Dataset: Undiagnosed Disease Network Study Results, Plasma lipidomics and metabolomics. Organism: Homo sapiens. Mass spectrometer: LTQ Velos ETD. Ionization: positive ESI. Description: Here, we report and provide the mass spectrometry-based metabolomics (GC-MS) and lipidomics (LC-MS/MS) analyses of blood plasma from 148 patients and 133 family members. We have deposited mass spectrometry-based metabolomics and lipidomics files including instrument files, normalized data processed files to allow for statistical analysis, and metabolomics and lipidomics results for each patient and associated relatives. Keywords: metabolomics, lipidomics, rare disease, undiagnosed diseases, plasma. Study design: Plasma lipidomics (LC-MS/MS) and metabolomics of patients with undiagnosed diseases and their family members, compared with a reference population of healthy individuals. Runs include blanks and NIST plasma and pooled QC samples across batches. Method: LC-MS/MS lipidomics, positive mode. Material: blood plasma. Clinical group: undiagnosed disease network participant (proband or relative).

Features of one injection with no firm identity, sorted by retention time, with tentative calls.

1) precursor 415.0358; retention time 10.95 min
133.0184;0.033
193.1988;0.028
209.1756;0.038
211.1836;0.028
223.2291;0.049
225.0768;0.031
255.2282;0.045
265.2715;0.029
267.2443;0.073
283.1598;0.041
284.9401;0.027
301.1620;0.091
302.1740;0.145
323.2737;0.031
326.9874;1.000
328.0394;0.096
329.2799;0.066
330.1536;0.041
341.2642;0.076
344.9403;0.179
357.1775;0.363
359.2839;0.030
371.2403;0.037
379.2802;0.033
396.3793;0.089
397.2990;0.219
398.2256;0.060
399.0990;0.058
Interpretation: Reads as inorganic or metal-containing ion. This scan alone may not settle the call. Confidence 0.78.

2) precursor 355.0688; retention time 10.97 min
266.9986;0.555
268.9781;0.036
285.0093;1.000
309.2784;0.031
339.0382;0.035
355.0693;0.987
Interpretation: Reads as siloxane background ion. Confidence 0.95.

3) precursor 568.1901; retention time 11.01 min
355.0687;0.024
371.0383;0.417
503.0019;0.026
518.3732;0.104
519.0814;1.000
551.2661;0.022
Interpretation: Reads as siloxane background ion. This scan alone may not settle the call. Confidence 0.93.

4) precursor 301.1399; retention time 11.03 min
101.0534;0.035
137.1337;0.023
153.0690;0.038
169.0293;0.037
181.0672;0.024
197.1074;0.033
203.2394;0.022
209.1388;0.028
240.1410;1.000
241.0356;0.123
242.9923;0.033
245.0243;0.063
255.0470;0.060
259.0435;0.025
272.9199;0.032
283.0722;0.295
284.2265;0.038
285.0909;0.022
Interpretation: Ion formula C16H22NaO4+; adduct and structure open. This ion alone may not settle the call.

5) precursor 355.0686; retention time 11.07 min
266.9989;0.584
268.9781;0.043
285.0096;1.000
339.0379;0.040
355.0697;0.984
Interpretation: Reads as siloxane background ion. Confidence 0.95.

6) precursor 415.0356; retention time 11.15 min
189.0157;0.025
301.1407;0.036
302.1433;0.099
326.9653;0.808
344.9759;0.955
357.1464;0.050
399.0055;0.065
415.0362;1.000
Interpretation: Reads as inorganic or metal-containing ion. Confidence 0.80.

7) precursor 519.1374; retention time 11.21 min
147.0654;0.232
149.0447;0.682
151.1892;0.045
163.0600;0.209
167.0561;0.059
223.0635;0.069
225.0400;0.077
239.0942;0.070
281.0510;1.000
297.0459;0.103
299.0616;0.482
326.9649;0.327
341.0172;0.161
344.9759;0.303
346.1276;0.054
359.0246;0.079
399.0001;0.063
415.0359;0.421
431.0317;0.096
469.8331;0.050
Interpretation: Fragments with one fitting formula: 167.0561 C6H7N4O2+, 163.0600 C6H11O5+.

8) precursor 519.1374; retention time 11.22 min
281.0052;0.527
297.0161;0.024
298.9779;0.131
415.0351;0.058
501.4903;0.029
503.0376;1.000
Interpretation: Reads as siloxane background ion. This scan alone may not settle the call. Confidence 0.93.

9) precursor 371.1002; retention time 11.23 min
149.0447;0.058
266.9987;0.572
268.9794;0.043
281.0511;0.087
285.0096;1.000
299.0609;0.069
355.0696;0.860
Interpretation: Reads as siloxane background ion. This scan alone may not settle the call. Confidence 0.93.

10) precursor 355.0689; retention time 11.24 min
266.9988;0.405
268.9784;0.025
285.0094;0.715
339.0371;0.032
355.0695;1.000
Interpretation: Reads as siloxane background ion. Confidence 0.95.

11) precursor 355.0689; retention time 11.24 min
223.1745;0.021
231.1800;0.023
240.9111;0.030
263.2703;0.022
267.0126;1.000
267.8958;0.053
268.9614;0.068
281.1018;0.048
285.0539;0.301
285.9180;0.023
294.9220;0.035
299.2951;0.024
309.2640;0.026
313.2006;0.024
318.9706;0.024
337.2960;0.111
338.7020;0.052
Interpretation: Reads as siloxane background ion. This scan alone may not settle the call. Confidence 0.93.

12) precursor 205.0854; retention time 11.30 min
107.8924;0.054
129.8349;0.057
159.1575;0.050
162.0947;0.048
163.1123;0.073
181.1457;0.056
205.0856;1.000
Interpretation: Best ion formula, uncertain: C12H13O3+. This scan alone may not settle the call.

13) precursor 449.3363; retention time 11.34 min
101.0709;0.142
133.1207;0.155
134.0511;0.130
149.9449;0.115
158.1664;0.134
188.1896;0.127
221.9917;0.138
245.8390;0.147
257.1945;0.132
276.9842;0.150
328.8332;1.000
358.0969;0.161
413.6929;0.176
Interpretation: Best ion formula, uncertain: C26H45N2O4+. This scan alone may not settle the call.

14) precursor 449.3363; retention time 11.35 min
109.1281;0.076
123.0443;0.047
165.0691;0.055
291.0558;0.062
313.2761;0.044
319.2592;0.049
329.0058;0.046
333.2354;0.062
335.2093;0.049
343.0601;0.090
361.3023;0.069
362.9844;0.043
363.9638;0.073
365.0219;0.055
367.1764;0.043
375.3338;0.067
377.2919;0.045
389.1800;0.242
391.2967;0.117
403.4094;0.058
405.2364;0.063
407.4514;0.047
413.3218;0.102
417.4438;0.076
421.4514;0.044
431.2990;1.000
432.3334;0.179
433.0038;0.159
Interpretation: Best ion formula, uncertain: C26H45N2O4+. This scan alone may not settle the call.

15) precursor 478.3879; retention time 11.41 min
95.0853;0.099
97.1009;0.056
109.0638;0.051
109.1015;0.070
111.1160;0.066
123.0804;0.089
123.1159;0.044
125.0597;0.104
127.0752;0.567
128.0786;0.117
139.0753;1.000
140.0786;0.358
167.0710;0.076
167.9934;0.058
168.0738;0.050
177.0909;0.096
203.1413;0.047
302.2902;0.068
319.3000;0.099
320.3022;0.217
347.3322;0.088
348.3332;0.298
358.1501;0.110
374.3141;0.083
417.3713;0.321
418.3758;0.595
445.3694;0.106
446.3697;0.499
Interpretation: Best ion formula, uncertain: C29H52NO4+.
